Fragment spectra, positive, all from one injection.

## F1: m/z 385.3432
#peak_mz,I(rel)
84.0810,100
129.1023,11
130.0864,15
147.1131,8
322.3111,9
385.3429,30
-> [M+H]+ of C22H44N2O3; probably Lys-C16:0, CCCCCCCCCCCCCCCC(=O)NC(CCCCN)C(=O)O or a near isomer. Class: Carboxylic acids and derivatives. Confidence 0.76. tR 307 s.
Chance of each structure for C22H44N2O3 [M+H]+: 0.76 Lys-C16:0, CCCCCCCCCCCCCCCC(=O)NC(CCCCN)C(=O)O; 0.04 2-amino-6-(hexadecanoylamino)hexanoic acid, CCCCCCCCCCCCCCCC(=O)NCCCCC(N)C(=O)O; 0.20 none of these
Peak formulas, by exact mass: 84.0810 C5H10N+; 129.1023 C6H13N2O+; 130.0864 C6H12NO2+; 147.1131 C6H15N2O2+; 322.3111 C21H40NO+; 385.3429 precursor

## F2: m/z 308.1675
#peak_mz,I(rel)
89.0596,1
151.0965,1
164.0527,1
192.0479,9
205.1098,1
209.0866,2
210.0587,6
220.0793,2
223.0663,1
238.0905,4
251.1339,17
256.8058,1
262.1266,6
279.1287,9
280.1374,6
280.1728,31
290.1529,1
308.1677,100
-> Mass differences fit CO to 280.1728, C2H4 to 280.1374, C2H6O to 262.1266. Candidate ion formulas, none certain: C17H26NO2S+ (91% of fragment height). Top candidate: [M+H]+ of C17H25NO2S. Assuming C17H26NO2S+: fragment formulas: 280.1728 C16H26NOS+, 280.1374 C15H22NO2S+, 262.1266 C15H20NOS+, 238.0905 C12H16NO2S+, 220.0793 C12H14NOS+, 210.0587 C10H12NO2S+, 192.0479 C10H10NOS+, 164.0527 C9H10NS+. tR 314 s.

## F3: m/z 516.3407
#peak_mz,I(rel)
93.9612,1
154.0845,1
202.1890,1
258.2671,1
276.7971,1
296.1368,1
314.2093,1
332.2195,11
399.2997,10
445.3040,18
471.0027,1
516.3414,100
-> Likely formula C27H47N3O5 ([M+Na]+, ion C27H47N3NaO5+). Confidence 0.77. tR 317 s.
Peak formulas, by exact mass: 154.0845 C6H13NNaO2+; 314.2093 C18H29NNaO2+; 445.3040 C24H42N2NaO4+; 516.3414 precursor

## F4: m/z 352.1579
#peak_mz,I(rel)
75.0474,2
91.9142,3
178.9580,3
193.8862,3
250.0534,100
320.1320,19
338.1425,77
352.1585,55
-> Mass differences fit CH4O to 320.1320. Candidate ion formulas, none certain: C18H26NO4S+ (78% of fragment height); C12H27NNaO9+ (78% of fragment height). Top candidate: [M+H]+ of C18H25NO4S. Assuming C18H26NO4S+: main product ions: 338.1425 C17H24NO4S+, 320.1320 C17H22NO3S+, 250.0534 C12H12NO3S+. tR 320 s.

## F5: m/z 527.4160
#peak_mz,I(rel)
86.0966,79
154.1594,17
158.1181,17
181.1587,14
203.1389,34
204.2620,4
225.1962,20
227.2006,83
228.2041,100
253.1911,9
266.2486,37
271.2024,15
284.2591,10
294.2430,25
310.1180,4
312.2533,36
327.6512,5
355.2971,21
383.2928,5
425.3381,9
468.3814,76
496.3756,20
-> By mass alone: 158.1181 C8H16NO2+, 154.1594 C10H20N+, 86.0966 C5H12N+. tR 320 s.

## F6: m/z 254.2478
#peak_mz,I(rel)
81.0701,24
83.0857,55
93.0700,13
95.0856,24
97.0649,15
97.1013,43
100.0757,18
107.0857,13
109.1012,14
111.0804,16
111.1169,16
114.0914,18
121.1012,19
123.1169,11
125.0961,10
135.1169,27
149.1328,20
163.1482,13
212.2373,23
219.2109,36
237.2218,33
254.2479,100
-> Likely formula C16H31NO ([M+H]+, ion C16H32NO+). Class: Fatty Acyls. Confidence 0.73. tR 327 s.
Peak formulas, by exact mass: 81.0701 C6H9+; 83.0857 C6H11+; 93.0700 C7H9+; 95.0856 C7H11+; 97.0649 C6H9O+; 97.1013 C7H13+; 100.0757 C5H10NO+; 107.0857 C8H11+; 109.1012 C8H13+; 111.0804 C7H11O+; 111.1169 C8H15+; 114.0914 C6H12NO+; 121.1012 C9H13+; 123.1169 C9H15+; 125.0961 C8H13O+; 135.1169 C10H15+; 212.2373 C14H30N+; 219.2109 C16H27+; 237.2218 C16H29O+; 254.2479 precursor

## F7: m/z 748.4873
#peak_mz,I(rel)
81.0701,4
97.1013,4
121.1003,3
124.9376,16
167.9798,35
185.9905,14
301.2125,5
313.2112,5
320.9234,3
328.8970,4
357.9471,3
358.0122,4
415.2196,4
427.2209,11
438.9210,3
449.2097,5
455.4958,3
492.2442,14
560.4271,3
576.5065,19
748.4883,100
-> By mass alone: 97.1013 C7H13+, 81.0701 C6H9+. tR 327 s.

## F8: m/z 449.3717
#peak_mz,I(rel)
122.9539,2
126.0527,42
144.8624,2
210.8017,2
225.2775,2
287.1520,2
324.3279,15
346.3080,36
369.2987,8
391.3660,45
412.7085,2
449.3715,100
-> Tentatively carboxymethyl-dimethyl-[3-(octadecanoylamino)propyl]azanium, CCCCCCCCCCCCCCCCCC(=O)NCCC[N+](C)(C)CC(=O)[O-] or a related isomer (C25H50N2O3, [M+Na]+). Confidence 0.57. tR 328 s.
Chance of each structure for C25H50N2O3 [M+Na]+: 0.57 carboxymethyl-dimethyl-[3-(octadecanoylamino)propyl]azanium, CCCCCCCCCCCCCCCCCC(=O)NCCC[N+](C)(C)CC(=O)[O-]; 0.43 none of these
Peak formulas, by exact mass: 126.0527 C4H9NNaO2+; 346.3080 C21H41NNaO+; 391.3660 C23H48N2NaO+; 449.3715 precursor

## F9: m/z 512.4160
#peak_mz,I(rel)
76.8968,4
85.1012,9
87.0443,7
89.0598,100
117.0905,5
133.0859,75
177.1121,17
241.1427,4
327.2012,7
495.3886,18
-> Tentatively Dodecylheptaglycol, CCCCCCCCCCCCOCCOCCOCCOCCOCCOCCOCCO or a related isomer (C26H54O8, [M+NH4]+). Class: Organooxygen compounds. Confidence 0.69. tR 328 s.
Chance of each structure for C26H54O8 [M+NH4]+: 0.69 Dodecylheptaglycol, CCCCCCCCCCCCOCCOCCOCCOCCOCCOCCOCCO; 0.31 none of these
Peak formulas, by exact mass: 85.1012 C6H13+; 87.0443 C4H7O2+; 89.0598 C4H9O2+; 117.0905 C6H13O2+; 133.0859 C6H13O3+; 177.1121 C8H17O4+; 241.1427 C13H21O4+; 327.2012 C14H31O8+; 495.3886 C26H55O8+

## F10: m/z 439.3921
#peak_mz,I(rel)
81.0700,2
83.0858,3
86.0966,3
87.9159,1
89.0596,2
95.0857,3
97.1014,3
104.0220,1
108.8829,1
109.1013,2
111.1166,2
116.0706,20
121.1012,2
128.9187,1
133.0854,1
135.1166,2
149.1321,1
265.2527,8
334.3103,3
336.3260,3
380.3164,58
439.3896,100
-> By mass alone: 116.0706 C5H10NO2+, 97.1014 C7H13+, 95.0857 C7H11+, 86.0966 C5H12N+, 83.0858 C6H11+. tR 331 s.

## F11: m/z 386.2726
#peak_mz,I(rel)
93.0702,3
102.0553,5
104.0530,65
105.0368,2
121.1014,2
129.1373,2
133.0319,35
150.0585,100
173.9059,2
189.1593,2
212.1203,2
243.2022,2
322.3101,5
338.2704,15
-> Probably FA 16:1 amide of methionine, C21H39NO3S, as [M+H]+. Confidence 0.81. tR 331 s.
Peak formulas, by exact mass: 102.0553 C4H8NO2+; 104.0530 C4H10NS+; 133.0319 C5H9O2S+; 150.0585 C5H12NO2S+; 322.3101 C21H40NO+; 338.2704 C20H36NO3+

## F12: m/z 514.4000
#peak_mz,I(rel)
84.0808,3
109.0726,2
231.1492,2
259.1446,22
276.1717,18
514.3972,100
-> By mass alone: 84.0808 C5H10N+. Candidate ion formulas, none certain: C31H52N3O3+ (90% of fragment height). tR 331 s.

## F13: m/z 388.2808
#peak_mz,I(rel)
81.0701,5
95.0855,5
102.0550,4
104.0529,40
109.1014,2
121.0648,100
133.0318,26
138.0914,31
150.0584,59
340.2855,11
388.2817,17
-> By mass alone: 138.0914 C8H12NO+, 121.0648 C8H9O+, 95.0855 C7H11+. tR 338 s.

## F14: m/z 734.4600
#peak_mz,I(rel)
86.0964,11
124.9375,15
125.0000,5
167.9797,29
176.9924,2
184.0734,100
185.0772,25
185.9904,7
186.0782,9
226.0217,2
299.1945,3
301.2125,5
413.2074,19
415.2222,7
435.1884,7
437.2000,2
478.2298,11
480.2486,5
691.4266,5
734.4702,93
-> Best ion formula, uncertain: C37H69NO11P+. Confidence 0.61. tR 338 s.
Chance of each structure for C37H68NO11P [M+H]+: 0.09 CCCCCCCCCCCCCCCC(=O)OCC(COP(=O)([O-])OCC[N+](C)(C)C)OC(=O)CCCCCCCC(=O)C=CC(=O)OC (in silico); 0.91 none of these
Peak formulas, by exact mass: 86.0964 C5H12N+; 125.0000 C2H6O4P+; 184.0734 C5H15NO4P+; 413.2074 C21H34O6P+

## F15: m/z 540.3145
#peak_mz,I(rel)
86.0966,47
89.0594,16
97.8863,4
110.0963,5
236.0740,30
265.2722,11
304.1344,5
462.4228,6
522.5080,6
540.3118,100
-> Candidate ion formulas, none certain: C32H46NO4S+ (68% of fragment height). Assuming C32H46NO4S+: fragments: 304.1344 C20H18NO2+, 236.0740 C12H14NO2S+, 110.0963 C7H12N+, 86.0966 C5H12N+. tR 338 s.

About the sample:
Organisms in the study include: Pseudomonas, Bacillus
MS platform: Q Exactive
Medium: LB agar
Time: 96 h
Project: Pseud Bac timecourse 2
Repository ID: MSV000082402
